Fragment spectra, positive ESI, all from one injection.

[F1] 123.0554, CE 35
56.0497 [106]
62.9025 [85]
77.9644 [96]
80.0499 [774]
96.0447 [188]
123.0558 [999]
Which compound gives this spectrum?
Precursor loses HCN to 96.0447, HNCO to 80.0499. Main product ions: 96.0447 C5H6NO+, 80.0499 C5H6N+. Tentatively Isonicotinamide, NC(=O)c1ccncc1 or a related isomer (C6H6N2O, [M+H]+). It comes off at 982 s.
Candidates for C6H6N2O [M+H]+, with the chance of each: Nicotinamide, NC(=O)c1cccnc1 (30%); Isonicotinamide, NC(=O)c1ccncc1 (30%); something else (40%)

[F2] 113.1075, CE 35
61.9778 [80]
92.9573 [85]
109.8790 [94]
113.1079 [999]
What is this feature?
Tentative composition C6H13N2+. The spectrum may be mixed. It comes off at 983 s.

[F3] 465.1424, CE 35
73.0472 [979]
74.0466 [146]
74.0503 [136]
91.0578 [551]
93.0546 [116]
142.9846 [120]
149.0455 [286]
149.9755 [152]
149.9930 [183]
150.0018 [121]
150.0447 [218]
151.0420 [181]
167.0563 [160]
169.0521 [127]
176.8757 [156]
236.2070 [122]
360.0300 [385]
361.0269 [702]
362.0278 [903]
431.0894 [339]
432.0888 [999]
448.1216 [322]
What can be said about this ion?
Likely metal adduct ion. It comes off at 983 s.

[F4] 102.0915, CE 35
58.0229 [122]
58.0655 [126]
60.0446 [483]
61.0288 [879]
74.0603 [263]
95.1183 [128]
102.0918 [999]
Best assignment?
Precursor loses C2H4 to 74.0603, C3H6 to 60.0446. Assigned ions: 74.0603 C3H8NO+, 60.0446 C2H6NO+, 58.0655 C3H8N+. The ion is C5H12NO+. It comes off at 990 s.

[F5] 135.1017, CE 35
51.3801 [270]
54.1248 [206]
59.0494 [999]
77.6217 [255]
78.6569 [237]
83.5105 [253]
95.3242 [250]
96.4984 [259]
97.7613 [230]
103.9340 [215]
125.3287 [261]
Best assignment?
The ion is C6H15O3+. A better scan would help confirm this. Some main peaks are unassigned, so the spectrum may be mixed. It comes off at 991 s.

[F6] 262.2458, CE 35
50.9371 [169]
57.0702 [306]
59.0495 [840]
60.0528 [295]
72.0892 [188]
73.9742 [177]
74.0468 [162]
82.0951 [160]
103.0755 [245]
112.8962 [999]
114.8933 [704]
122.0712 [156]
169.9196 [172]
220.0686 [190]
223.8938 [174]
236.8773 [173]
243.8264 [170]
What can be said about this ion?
The ion is C15H33O3+. The selected precursor is its M+1 isotope peak. It comes off at 991 s.

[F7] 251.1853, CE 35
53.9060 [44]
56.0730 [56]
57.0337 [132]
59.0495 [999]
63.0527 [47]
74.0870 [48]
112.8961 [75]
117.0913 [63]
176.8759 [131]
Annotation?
Tentatively Tetrapropylene glycol, CC(O)COC(C)COC(C)COC(C)CO (C12H26O5, [M+H]+). Class: Organooxygen compounds. It comes off at 991 s.
Candidates for C12H26O5 [M+H]+, with the chance of each: Tetrapropylene glycol, CC(O)COC(C)COC(C)COC(C)CO (52%); CC(O)COC(C)COCC(C)OCC(C)O (6%); 1-[2-[2-(2-hydroxypropoxy)propoxy]propoxy]propan-2-ol, CC(O)COCC(C)OCC(C)OCC(C)O (5%); CC(O)COCC(C)OC(C)COCC(C)O (5%); 3-[3-[3-(3-hydroxypropoxy)propoxy]propoxy]propan-1-ol, OCCCOCCCOCCCOCCCO (5%); something else (27%)

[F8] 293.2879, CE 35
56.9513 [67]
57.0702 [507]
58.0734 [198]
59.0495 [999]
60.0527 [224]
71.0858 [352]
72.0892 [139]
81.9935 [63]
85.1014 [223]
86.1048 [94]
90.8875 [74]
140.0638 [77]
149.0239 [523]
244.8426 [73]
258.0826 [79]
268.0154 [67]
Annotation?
C16H38NO3+; most likely C16H34O3 as [M+NH4]+. No structure assigned. The selected precursor is its M+1 isotope peak. It comes off at 991 s.

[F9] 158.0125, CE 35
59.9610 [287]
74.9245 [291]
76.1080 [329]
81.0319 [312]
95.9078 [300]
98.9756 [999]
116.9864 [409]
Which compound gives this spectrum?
Likely inorganic or metal-containing ion. It comes off at 992 s.

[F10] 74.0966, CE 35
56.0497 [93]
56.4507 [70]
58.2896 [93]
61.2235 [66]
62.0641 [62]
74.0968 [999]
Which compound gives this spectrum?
Tentative composition C4H12N+. A better scan would help confirm this. It comes off at 993 s.

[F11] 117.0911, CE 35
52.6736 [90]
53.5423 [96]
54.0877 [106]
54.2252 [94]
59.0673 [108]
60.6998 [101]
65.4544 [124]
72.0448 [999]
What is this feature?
The ion is C6H13O2+. A better scan would help confirm this. Some main peaks are unassigned, so the spectrum may be mixed. It comes off at 993 s.

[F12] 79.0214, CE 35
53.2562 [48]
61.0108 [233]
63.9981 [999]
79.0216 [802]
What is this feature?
Precursor loses H2O to 61.0108. Tentatively Dimethyl sulfoxide, C[S+](C)[O-] (C2H6OS, [M+H]+). It comes off at 993 s.
Candidates for C2H6OS [M+H]+, with the chance of each: Dimethyl sulfoxide, C[S+](C)[O-] (69%); something else (31%)

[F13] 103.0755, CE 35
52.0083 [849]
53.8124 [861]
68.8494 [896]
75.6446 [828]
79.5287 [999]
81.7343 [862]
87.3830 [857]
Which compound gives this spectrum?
Tentative composition C5H11O2+. Possibly formed in the source. Some main peaks are unassigned, so the spectrum may be mixed. It comes off at 993 s.

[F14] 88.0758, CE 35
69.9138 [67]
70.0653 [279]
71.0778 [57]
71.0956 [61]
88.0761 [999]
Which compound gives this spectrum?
Precursor loses H2O to 70.0653. C4H10NO+; most likely C4H9NO as [M+H]+. No structure assigned. It comes off at 995 s.
Candidates for C4H9NO [M+H]+, with the chance of each: 1,2-dimethyl-1-oxidoaziridin-1-ium, CC1C[N+]1(C)[O-] (12%); 2-(1-Aziridinyl)ethanol, OCCN1CC1 (4%); something else (84%)

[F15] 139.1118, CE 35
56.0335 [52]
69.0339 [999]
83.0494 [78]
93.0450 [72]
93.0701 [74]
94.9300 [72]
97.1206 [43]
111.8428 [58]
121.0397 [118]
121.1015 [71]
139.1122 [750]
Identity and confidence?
Fragment formulas: 83.0494 C5H7O+, 69.0339 C4H5O+. Tentatively Isophorone, CC1=CC(=O)CC(C)(C)C1 (C9H14O, [M+H]+). It comes off at 996 s.
Candidates for C9H14O [M+H]+, with the chance of each: Isophorone, CC1=CC(=O)CC(C)(C)C1 (52%); 3,4,5-trimethylcyclohex-2-en-1-one, CC1=CC(=O)CC(C)C1C (7%); 4-ethyl-3,4-dimethylcyclopent-2-en-1-one, CCC1(C)CC(=O)C=C1C (5%); 5-ethyl-3-methylcyclohex-2-en-1-one, CCC1CC(=O)C=C(C)C1 (3%); something else (33%)

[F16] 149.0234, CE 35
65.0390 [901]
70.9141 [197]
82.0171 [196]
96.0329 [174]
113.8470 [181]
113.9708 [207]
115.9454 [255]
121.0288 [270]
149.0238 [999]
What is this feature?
Precursor loses CO to 121.0288. Fragments: 121.0288 C7H5O2+, 65.0390 C5H5+. The ion is C8H5O3+. Possibly formed in the source. It comes off at 998 s.

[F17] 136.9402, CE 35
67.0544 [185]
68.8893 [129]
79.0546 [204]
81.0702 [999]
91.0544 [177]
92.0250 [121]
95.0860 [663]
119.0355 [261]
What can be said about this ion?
No confident formula. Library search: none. It comes off at 1002 s.

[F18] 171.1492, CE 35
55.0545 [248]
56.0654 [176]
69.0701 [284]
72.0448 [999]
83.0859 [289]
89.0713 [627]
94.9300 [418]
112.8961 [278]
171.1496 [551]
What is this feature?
Peaks explained: 89.0713 C3H9N2O+, 83.0859 C6H11+, 72.0448 C3H6NO+. Tentatively 3-Cyclohexyl-1,1-dimethylurea, CN(C)C(=O)NC1CCCCC1 (C9H18N2O, [M+H]+). It comes off at 1004 s.
Candidates for C9H18N2O [M+H]+, with the chance of each: 3-Cyclohexyl-1,1-dimethylurea, CN(C)C(=O)NC1CCCCC1 (60%); N,N,4,4,6-pentamethyl-5,6-dihydro-1,3-oxazin-2-amine, CC1CC(C)(C)N=C(N(C)C)O1 (5%); something else (35%)

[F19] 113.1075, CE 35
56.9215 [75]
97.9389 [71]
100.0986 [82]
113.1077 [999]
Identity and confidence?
C6H13N2+; most likely C6H12N2 as [M+H]+. No structure assigned. The spectrum may be mixed. It comes off at 1004 s.

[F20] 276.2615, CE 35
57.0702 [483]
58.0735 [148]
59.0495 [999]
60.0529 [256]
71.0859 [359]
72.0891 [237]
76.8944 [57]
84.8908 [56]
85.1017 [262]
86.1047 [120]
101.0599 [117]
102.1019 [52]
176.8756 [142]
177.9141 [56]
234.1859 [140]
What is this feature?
C16H35O3+; most likely C16H34O3 as [M+H]+. No structure assigned. The selected precursor is its M+1 isotope peak. It comes off at 1005 s.

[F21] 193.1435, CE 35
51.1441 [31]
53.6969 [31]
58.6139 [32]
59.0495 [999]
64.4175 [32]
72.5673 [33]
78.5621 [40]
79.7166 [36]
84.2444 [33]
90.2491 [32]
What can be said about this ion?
C9H21O4+; most likely C9H20O4 as [M+H]+. No structure assigned. Class: Organooxygen compounds. A better scan would help confirm this. It comes off at 1006 s.
Candidates for C9H20O4 [M+H]+, with the chance of each: 2-[2-(2-hydroxypropoxy)propoxy]propan-1-ol, CC(O)COC(C)COC(C)CO (17%); 1-[2-(2-hydroxypropoxy)propoxy]propan-2-ol, CC(O)COCC(C)OCC(C)O (9%); 3-[3-(3-hydroxypropoxy)propoxy]propan-1-ol, OCCCOCCCOCCCO (6%); something else (68%)

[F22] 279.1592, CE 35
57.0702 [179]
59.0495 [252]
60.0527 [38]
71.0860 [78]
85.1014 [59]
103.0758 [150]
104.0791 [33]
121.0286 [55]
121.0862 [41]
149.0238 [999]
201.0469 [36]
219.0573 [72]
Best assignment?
C16H23O4+; most likely C16H22O4 as [M+H]+. No structure assigned. Class: Benzene and substituted derivatives. It comes off at 1006 s.
Candidates for C16H22O4 [M+H]+, with the chance of each: Dibutyl phthalate, CCCCOC(=O)c1ccccc1C(=O)OCCCC (30%); Octyl hydrogen phthalate, CCCCCCCCOC(=O)c1ccccc1C(=O)O (6%); Diisobutyl phthalate, CC(C)COC(=O)c1ccccc1C(=O)OCC(C)C (5%); something else (59%)

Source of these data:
Organism: Vibrio cholerae
Instrument: Thermo Fusion Orbitrap
Study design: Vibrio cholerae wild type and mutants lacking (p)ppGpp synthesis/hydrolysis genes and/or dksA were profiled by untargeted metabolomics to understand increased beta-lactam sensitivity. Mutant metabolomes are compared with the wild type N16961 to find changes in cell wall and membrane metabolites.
Material: bacterial cells
Strain: N16961 background
Method: hilic pos
Genotype: wild type
Title: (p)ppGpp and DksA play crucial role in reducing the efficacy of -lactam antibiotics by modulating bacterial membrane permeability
